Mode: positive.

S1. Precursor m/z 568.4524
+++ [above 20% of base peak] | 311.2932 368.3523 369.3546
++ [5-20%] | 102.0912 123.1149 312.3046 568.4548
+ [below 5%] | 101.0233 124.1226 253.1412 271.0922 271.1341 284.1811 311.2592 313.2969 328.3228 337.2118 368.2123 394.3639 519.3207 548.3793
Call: Likely formula C33H61NO6 ([M+H]+, ion C33H62NO6+). A better scan would help confirm this. Eluted at 586 s.
Assigned peaks: 568.4548 precursor | 368.3523 C23H46NO2+ | 311.2932 C20H39O2+ | 102.0912 C5H12NO+
Ranked candidates for C33H61NO6 [M+H]+: CCCCCCCCCCCCCCCCCC(=O)OCCN1C(C)(C)CC(OC(=O)CCC(=O)O)CC1(C)C (in silico) 0.16 | not listed 0.84

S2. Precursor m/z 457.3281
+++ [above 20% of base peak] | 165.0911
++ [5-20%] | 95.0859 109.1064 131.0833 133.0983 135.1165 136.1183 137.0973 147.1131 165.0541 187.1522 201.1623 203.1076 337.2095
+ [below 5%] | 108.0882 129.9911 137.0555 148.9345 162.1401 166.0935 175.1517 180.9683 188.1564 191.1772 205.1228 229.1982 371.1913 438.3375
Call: Likely formula C29H44O4 ([M+H]+, ion C29H45O4+). Eluted at 587 s.
Assigned peaks: 205.1228 C13H17O2+ | 165.0911 C10H13O2+ | 165.0541 C9H9O3+ | 135.1165 C10H15+ | 95.0859 C7H11+

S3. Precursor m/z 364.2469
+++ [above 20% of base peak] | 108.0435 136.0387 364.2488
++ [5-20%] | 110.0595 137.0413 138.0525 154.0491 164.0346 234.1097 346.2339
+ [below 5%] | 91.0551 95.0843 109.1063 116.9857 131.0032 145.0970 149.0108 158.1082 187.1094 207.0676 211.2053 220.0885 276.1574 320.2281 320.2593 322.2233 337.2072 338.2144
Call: [M+H]+ of C21H33NO4; probably 2-hydroxy-5-(tetradecanoylamino)benzoic acid, CCCCCCCCCCCCCC(=O)Nc1ccc(O)c(C(=O)O)c1 or a near isomer. Class: Benzene and substituted derivatives. Eluted at 594 s.
Assigned peaks: 364.2488 precursor | 320.2593 C20H34NO2+ (CO2 lost) | 164.0346 C8H6NO3+ | 154.0491 C7H8NO3+ | 136.0387 C7H6NO2+ | 110.0595 C6H8NO+ | 108.0435 C6H6NO+
Ranked candidates for C21H33NO4 [M+H]+: 2-hydroxy-5-(tetradecanoylamino)benzoic acid, CCCCCCCCCCCCCC(=O)Nc1ccc(O)c(C(=O)O)c1 0.75 | not listed 0.25

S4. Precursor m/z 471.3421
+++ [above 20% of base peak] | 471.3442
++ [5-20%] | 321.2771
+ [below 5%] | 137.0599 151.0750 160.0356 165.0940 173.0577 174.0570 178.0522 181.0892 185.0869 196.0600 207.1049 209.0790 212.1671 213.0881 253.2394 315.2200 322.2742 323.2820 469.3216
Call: Tentative composition C30H47O4+. A better scan would help confirm this. Eluted at 595 s.
Assigned peaks: 471.3442 precursor | 321.2771 C21H37O2+ (C9H10O2 lost) | 151.0750 C9H11O2+ | 137.0599 C8H9O2+

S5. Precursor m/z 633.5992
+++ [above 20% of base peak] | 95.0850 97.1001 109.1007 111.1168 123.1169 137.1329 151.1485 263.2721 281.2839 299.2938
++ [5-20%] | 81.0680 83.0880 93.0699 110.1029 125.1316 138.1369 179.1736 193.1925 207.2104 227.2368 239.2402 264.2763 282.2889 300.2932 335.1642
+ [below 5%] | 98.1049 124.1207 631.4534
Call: Tentative composition C38H81O6+. This ion alone may not settle the call. Eluted at 596 s.
Assigned peaks: 299.2938 C19H39O2+ | 281.2839 C19H37O+ | 263.2721 C19H35+ | 227.2368 C15H31O+ | 207.2104 C15H27+ | 151.1485 C11H19+ | 137.1329 C10H17+ | 125.1316 C9H17+ | 123.1169 C9H15+ | 111.1168 C8H15+ | 109.1007 C8H13+ | 97.1001 C7H13+ | 95.0850 C7H11+ | 93.0699 C7H9+

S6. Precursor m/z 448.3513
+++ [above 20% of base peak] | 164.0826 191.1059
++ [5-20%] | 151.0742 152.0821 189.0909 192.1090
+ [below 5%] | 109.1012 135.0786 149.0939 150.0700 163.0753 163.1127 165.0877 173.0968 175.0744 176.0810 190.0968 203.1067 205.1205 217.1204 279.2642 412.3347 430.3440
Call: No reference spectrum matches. Formula candidates: C26H46N3O3+, score 0.76; C24H51NO4P+, score 0.24. If right, neutral C26H45N3O3, [M+H]+. If C26H46N3O3+: fragment formulas: 191.1059 C12H15O2+, 189.0909 C12H13O2+, 152.0821 C7H10N3O+, 151.0742 C9H11O2+. Eluted at 597 s.

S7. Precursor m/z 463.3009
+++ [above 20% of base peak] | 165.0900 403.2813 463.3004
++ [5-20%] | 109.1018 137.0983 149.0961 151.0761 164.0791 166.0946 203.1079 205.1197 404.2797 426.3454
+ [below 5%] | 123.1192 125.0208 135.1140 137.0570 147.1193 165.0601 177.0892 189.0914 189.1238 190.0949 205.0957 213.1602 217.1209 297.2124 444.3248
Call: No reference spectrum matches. Formula: undetermined. Mass differences fit C2H4O2 to 403.2813. Small ions: 149.0961 C10H13O+. Eluted at 599 s.

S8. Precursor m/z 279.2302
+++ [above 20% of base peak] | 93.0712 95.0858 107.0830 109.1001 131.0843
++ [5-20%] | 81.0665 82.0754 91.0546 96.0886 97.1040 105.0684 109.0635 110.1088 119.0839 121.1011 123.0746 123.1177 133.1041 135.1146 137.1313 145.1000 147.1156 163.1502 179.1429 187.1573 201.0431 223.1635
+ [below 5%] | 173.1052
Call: Composition C18H31O2+; not identified further. A better scan would help confirm this. Eluted at 600 s.
Assigned peaks: 179.1429 C12H19O+ (C6H12O lost) | 147.1156 C11H15+ (C7H16O2 lost) | 145.1000 C11H13+ (C7H18O2 lost) | 137.1313 C10H17+ (C8H14O2 lost) | 121.1011 C9H13+ (C9H18O2 lost) | 109.1001 C8H13+ (C10H18O2 lost) | 95.0858 C7H11+ (C11H20O2 lost) | 91.0546 C7H7+ (C11H24O2 lost)

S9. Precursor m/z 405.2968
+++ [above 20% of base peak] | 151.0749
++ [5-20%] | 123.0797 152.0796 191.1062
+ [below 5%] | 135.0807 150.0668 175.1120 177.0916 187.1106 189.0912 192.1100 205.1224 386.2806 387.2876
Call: Tentative composition C25H41O4+. Eluted at 603 s.
Assigned peaks: 191.1062 C12H15O2+ | 151.0749 C9H11O2+ | 123.0797 C8H11O+

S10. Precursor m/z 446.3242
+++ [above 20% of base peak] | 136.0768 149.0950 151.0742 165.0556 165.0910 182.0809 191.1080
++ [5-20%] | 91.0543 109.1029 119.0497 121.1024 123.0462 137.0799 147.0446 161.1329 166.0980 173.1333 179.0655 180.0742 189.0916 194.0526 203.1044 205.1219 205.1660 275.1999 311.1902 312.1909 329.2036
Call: Composition C27H44NO4+; not identified further. A better scan would help confirm this. Eluted at 605 s.

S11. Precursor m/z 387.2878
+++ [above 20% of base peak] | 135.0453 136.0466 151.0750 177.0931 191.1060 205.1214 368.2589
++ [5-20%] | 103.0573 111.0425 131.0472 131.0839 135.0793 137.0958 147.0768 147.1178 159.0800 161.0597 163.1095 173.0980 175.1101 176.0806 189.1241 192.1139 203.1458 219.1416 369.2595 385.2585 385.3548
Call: Tentative composition C25H39O3+. This ion alone may not settle the call. Eluted at 606 s.

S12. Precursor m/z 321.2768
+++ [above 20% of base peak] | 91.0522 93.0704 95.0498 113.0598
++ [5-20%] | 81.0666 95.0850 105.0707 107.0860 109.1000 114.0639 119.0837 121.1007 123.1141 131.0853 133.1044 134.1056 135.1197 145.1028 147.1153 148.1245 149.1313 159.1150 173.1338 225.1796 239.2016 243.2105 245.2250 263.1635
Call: Tentative composition C21H37O2+. A better scan would help confirm this. Eluted at 610 s.
Assigned peaks: 245.2250 C18H29+ (C3H8O2 lost) | 243.2105 C18H27+ (C3H10O2 lost) | 149.1313 C11H17+ (C10H20O2 lost) | 131.0853 C10H11+ (C11H26O2 lost) | 121.1007 C9H13+ | 113.0598 C6H9O2+ | 109.1000 C8H13+ | 107.0860 C8H11+ | 95.0850 C7H11+ | 95.0498 C6H7O+ | 93.0704 C7H9+
Ranked candidates for C21H36O2 [M+H]+: pregnanediol, CC(O)C1CCC2C3CCC4CC(O)CCC4(C)C3CCC12C 0.23 | bolasterone m, CC1CC2CC(O)CCC2(C)C2CCC3(C)C(CCC3(C)O)C12 0.03 | not listed 0.74

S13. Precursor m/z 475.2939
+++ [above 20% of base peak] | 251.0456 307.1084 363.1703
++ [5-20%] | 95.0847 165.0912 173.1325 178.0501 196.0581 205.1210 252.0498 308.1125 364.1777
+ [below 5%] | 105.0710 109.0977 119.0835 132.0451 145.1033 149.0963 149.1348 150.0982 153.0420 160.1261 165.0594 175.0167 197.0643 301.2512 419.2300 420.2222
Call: Tentatively bis(2,4-ditert-butylphenyl) hydrogen phosphate, CC(C)(C)c1ccc(OP(=O)(O)Oc2ccc(C(C)(C)C)cc2C(C)(C)C)c(C(C)(C)C)c1 (C28H43O4P, [M+H]+). Eluted at 612 s.
Assigned peaks: 364.1777 C20H29O4P+• | 363.1703 C20H28O4P+ (C8H16 lost) | 307.1084 C16H20O4P+ (C12H24 lost) | 251.0456 C12H12O4P+ | 173.1325 C13H17+ | 95.0847 C7H11+
Ranked candidates for C28H43O4P [M+H]+: bis(2,4-ditert-butylphenyl) hydrogen phosphate, CC(C)(C)c1ccc(OP(=O)(O)Oc2ccc(C(C)(C)C)cc2C(C)(C)C)c(C(C)(C)C)c1 0.68 | not listed 0.32

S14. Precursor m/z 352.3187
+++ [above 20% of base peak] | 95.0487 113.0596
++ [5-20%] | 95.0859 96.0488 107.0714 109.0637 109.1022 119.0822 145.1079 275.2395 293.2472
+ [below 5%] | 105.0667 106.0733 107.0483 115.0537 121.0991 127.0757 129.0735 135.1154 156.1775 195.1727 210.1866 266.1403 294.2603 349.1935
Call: Tentative composition C22H42NO2+. Eluted at 617 s.
Assigned peaks: 293.2472 C19H33O2+ (C3H9N lost) | 127.0757 C7H11O2+ | 113.0596 C6H9O2+ | 109.0637 C7H9O+ | 107.0483 C7H7O+ | 95.0859 C7H11+ | 95.0487 C6H7O+

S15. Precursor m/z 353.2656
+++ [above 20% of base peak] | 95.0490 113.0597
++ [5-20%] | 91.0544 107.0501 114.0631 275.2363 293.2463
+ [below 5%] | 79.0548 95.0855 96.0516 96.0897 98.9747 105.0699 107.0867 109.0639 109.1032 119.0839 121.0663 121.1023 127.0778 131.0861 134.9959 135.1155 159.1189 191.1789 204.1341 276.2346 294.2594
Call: Tentatively Persenone C, CCC=CCCCCCCCCCC=CC(=O)CC(O)COC(C)=O or a related isomer (C21H36O4, [M+H]+). Eluted at 619 s.
Assigned peaks: 293.2463 C19H33O2+ (C2H4O2 lost) | 275.2363 C19H31O+ (C2H6O3 lost) | 113.0597 C6H9O2+ | 105.0699 C8H9+ | 95.0490 C6H7O+ | 91.0544 C7H7+
Ranked candidates for C21H36O4 [M+H]+: Persenone C, CCC=CCCCCCCCCCC=CC(=O)CC(O)COC(C)=O 0.57 | not listed 0.43

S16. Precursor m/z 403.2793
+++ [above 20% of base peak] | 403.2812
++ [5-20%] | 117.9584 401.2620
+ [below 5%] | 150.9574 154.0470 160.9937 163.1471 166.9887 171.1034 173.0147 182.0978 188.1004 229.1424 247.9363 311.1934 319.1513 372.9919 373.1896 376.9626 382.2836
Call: Composition C23H40NaO4+; not identified further. This ion alone may not settle the call. Eluted at 619 s.

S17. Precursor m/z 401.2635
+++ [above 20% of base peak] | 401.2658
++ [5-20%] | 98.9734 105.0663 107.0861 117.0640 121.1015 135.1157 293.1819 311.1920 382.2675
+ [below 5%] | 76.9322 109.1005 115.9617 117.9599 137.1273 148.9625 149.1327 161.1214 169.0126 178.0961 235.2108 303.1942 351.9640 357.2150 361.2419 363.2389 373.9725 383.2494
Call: Tentative composition C23H38NaO4+. Eluted at 623 s.

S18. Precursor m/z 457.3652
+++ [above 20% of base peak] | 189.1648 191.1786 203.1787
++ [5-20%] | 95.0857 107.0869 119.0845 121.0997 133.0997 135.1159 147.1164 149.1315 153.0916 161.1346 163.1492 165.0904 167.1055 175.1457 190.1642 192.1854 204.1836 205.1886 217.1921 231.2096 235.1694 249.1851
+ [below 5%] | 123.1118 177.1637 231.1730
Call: Tentatively Oleanolic acid, CC1(C)CCC2(C(=O)O)CCC3(C)C(=CCC4C5(C)CCC(O)C(C)(C)C5CCC43C)C2C1 or a related isomer (C30H48O3, [M+H]+). Class: Prenol lipids. Eluted at 625 s.
Assigned peaks: 249.1851 C16H25O2+ | 235.1694 C15H23O2+ | 231.2096 C17H27+ | 231.1730 C16H23O+ | 203.1787 C15H23+ | 191.1786 C14H23+ | 167.1055 C10H15O2+ | 165.0904 C10H13O2+ | 153.0916 C9H13O2+ | 149.1315 C11H17+ | 147.1164 C11H15+ | 135.1159 C10H15+ | 119.0845 C9H11+ | 95.0857 C7H11+
Ranked candidates for C30H48O3 [M+H]+: Oleanolic acid, CC1(C)CCC2(C(=O)O)CCC3(C)C(=CCC4C5(C)CCC(O)C(C)(C)C5CCC43C)C2C1 0.11 | Ursolic acid, CC1CCC2(C(=O)O)CCC3(C)C(=CCC4C5(C)CCC(O)C(C)(C)C5CCC43C)C2C1C 0.11 | Katonic acid, CC1(C(=O)O)CCC2(C)CCC3(C)C(=CCC4C5(C)CCC(O)C(C)(C)C5CCC43C)C2C1 0.07 | Ursolic acid (Malol), CC1CC(C(=O)O)C2CCC3(C)C(=CCC4C5(C)CCC(O)C(C)(C)C5CCC43C)C2C1C 0.05 | Oleanolic Acid (Caryophyllin), CC1(C)CC(C(=O)O)C2CCC3(C)C(=CCC4C5(C)CCC(O)C(C)(C)C5CCC43C)C2C1 0.05 | not listed 0.61

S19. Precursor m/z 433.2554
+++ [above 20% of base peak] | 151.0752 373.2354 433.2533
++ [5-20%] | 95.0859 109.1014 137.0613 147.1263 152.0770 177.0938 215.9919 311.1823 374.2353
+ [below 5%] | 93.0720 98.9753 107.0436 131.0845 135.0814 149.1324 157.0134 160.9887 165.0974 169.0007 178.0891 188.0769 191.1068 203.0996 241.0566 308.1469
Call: Tentative composition C25H37O6+. Eluted at 626 s.
Assigned peaks: 433.2533 precursor | 373.2354 C23H33O4+ (C2H4O2 lost) | 157.0134 C6H5O5+ | 151.0752 C9H11O2+ | 149.1324 C11H17+ | 109.1014 C8H13+ | 95.0859 C7H11+
Ranked candidates for C25H36O6 [M+H]+: 1,7-bis(3,4-dimethoxyphenyl)-4,4-dimethylheptane-3,5-diol, COc1ccc(CCC(O)C(C)(C)C(O)CCc2ccc(OC)c(OC)c2)cc1OC 0.18 | not listed 0.82

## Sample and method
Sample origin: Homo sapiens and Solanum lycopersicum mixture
Instrument: maXis
Preparation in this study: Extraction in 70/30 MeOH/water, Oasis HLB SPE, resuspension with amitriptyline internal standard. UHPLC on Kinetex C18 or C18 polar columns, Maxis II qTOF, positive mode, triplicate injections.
This injection: material: mixture of human serum (NIST SRM 1950), human fecal extracts and tomato seedling extract; serum percent: 0; extract: 70/30 methanol/water, SPE Oasis HLB
Title: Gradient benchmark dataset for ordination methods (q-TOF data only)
